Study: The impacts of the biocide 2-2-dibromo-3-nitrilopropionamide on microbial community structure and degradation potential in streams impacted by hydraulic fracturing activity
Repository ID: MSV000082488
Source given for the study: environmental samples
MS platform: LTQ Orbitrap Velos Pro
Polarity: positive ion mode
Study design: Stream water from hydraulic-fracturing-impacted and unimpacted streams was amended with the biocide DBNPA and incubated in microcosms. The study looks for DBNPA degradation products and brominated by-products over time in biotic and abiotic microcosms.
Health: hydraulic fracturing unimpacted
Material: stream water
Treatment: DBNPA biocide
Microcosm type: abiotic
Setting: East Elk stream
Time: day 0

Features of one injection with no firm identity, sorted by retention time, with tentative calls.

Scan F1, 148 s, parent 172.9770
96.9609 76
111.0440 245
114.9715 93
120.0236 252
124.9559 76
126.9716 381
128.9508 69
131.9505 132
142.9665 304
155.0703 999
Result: Reads as iron adduct ion (FeC4H7NO3+).

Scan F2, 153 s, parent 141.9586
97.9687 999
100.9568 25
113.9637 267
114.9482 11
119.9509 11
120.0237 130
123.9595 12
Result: Likely inorganic or metal-containing ion.

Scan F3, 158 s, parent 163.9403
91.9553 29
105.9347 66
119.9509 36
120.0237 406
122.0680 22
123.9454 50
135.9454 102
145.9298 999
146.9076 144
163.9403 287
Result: Likely inorganic or metal-containing ion.

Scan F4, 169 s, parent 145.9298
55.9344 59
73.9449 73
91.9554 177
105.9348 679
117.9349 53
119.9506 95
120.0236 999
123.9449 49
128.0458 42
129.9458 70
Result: Likely inorganic or metal-containing ion.

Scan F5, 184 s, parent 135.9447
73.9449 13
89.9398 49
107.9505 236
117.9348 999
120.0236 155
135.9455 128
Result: Likely inorganic or metal-containing ion.

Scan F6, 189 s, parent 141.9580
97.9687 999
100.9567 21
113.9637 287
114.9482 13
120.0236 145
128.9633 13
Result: Likely inorganic or metal-containing ion.

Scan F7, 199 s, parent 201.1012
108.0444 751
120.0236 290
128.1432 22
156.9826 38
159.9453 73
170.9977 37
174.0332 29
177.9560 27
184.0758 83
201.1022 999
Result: Best ion formula, uncertain: C12H13N2O+. This spectrum alone may not be enough to confirm it.
Peak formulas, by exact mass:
- 108.0444 = C6H6NO+ (C6H7N lost)
- 184.0758 = C12H10NO+ (NH3 lost)
- 201.1022 = C12H13N2O+ precursor
Candidates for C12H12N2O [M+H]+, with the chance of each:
- 0.31 4,4`-Oxydianiline, Nc1ccc(Oc2ccc(N)cc2)cc1
- 0.69 none of these

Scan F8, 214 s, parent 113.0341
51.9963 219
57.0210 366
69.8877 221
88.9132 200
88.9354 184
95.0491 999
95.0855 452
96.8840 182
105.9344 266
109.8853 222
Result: Best ion formula, uncertain: C4H5N2O2+. Some main peaks are unassigned, so the spectrum may be mixed.

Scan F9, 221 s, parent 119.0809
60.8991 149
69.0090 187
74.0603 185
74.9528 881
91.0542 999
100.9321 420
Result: Best ion formula, uncertain: C4H11N2O2+. This scan alone may not settle the call. Some main peaks are unassigned, so the spectrum may be mixed.

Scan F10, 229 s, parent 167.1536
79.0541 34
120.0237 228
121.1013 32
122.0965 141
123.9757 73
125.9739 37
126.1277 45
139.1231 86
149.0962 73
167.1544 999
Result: The ion is C10H19N2+.

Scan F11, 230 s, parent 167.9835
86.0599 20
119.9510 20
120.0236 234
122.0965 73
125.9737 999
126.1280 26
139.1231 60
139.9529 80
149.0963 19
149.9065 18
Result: Losses from the precursor: C2H2O to 125.9737. Formula candidates: C7H3ClNO2+, score 0.11.

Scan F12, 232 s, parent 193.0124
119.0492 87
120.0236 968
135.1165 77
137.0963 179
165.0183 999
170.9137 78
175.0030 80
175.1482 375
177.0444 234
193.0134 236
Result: Best ion formula, uncertain: C9H5O5+. Some main peaks are unassigned, so the spectrum may be mixed.

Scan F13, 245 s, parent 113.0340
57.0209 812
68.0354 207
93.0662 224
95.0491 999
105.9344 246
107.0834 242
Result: The ion is C4H5N2O2+. Some main peaks are unassigned, so the spectrum may be mixed.

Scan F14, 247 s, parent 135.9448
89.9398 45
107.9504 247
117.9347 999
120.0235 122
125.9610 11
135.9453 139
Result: Likely inorganic or metal-containing ion.

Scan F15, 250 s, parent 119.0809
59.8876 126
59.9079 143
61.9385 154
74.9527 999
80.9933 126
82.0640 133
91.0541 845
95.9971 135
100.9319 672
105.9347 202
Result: Best ion formula, uncertain: C4H11N2O2+. Another ion of the same compound would help confirm this. Some main peaks are unassigned, so the spectrum may be mixed.

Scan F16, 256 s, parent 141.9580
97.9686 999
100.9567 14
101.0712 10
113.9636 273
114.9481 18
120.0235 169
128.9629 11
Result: Likely inorganic or metal-containing ion.

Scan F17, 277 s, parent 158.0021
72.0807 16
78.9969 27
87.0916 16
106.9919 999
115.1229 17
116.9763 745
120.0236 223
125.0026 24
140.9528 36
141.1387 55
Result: Formula candidates: C4H4N3O2S+, score 0.52. Top candidate: [M+H]+ of C4H3N3O2S.

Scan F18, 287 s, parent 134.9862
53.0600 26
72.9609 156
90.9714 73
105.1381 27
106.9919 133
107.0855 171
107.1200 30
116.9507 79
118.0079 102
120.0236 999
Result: Losses from the precursor: CO to 106.9919.

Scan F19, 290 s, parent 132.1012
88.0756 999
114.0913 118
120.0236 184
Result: C6H14NO2+; most likely C6H13NO2 as [M+H]+. No structure assigned.
Peak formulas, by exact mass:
- 88.0756 = C4H10NO+ (C2H4O lost)
- 114.0913 = C6H12NO+ (H2O lost)
Candidates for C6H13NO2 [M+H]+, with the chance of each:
- 0.42 4-(2-Hydroxyethyl)morpholine, OCCN1CCOCC1
- 0.58 none of these

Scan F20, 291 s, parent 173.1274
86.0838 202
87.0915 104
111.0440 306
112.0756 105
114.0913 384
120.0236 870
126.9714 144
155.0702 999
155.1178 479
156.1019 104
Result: C8H17N2O2+; most likely C8H16N2O2 as [M+H]+. No structure assigned. Some main peaks are unassigned, so the spectrum may be mixed.

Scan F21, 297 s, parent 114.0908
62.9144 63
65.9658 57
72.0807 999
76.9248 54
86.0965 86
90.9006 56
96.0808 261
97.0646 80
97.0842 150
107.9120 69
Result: Best ion formula, uncertain: C6H12NO+. Another ion of the same compound would help confirm this.
Peak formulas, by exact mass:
- 72.0807 = C4H10N+ (C2H2O lost)
- 86.0965 = C5H12N+ (CO lost)
- 96.0808 = C6H10N+ (H2O lost)
- 97.0646 = C6H9O+ (NH3 lost)

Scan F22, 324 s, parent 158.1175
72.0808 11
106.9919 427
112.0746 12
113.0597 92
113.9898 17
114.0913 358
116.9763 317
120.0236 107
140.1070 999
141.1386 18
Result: C8H16NO2+; most likely C8H15NO2 as [M+H]+. No structure assigned.
Peak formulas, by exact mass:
- 113.0597 = C6H9O2+ (C2H7N lost)
- 114.0913 = C6H12NO+ (C2H4O lost)
- 140.1070 = C8H14NO+ (H2O lost)

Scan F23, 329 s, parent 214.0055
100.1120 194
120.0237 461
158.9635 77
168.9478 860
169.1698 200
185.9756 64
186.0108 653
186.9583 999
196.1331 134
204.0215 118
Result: Losses from the precursor: CO to 186.0108, C2H7N to 168.9478.

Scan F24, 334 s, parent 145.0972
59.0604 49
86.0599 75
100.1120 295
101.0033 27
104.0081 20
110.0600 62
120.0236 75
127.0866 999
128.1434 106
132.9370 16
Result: C6H13N2O2+; most likely C6H12N2O2 as [M+H]+. No structure assigned.
Peak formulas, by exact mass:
- 59.0604 = C2H7N2+ (C4H6O2 lost)
- 86.0599 = C4H8NO+ (C2H5NO lost)
- 110.0600 = C6H8NO+ (H2O + NH3 lost)
- 127.0866 = C6H11N2O+ (H2O lost)

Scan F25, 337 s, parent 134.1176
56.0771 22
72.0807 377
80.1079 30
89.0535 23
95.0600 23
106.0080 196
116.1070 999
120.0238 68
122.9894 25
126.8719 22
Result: Best ion formula, uncertain: C6H16NO2+. This spectrum alone may not be enough to confirm it.
Peak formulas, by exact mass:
- 72.0807 = C4H10N+ (C2H6O2 lost)
- 116.1070 = C6H14NO+ (H2O lost)

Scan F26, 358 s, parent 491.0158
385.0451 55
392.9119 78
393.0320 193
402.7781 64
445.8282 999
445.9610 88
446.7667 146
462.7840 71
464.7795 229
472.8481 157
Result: Likely inorganic or metal-containing ion. This scan alone may not settle the call.

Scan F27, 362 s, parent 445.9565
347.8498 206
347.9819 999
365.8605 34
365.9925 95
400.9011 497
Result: Likely inorganic or metal-containing ion.

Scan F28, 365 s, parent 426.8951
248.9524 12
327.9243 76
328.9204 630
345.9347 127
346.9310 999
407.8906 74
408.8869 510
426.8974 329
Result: Likely inorganic or metal-containing ion.

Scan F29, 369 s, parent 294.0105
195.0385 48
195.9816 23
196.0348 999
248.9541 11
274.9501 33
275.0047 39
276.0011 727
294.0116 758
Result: Losses from the precursor: H2O to 276.0011, H3PO4 to 196.0348.

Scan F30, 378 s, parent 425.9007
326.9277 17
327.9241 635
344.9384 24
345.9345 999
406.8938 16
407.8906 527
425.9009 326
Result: Likely inorganic or metal-containing ion.
